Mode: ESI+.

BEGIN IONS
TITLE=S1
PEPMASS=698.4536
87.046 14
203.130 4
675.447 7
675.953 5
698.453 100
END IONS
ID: Reads as siloxane background ion. A better scan would help confirm this. (p = 0.93). tR 9.7 min.

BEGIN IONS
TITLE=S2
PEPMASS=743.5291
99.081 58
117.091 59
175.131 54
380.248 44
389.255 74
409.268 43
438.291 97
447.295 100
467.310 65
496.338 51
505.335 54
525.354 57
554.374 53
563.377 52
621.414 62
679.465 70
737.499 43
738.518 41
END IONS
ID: Small ions: 99.081 C6H11O+. tR 10.4 min.

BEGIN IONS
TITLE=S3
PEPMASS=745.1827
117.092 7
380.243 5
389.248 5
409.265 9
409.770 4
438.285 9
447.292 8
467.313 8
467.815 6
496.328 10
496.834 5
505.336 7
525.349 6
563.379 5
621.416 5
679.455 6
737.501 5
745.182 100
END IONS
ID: Small ions: 117.092 C6H13O2+. tR 10.6 min.

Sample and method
Organism or sample type: Mus musculus
Instrument: maXis
Preparation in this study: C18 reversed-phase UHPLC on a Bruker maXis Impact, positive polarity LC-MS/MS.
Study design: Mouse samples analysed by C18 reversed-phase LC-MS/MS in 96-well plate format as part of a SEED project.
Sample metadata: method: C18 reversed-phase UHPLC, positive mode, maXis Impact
Dataset: SEED - select analysis files
Keywords: SEED
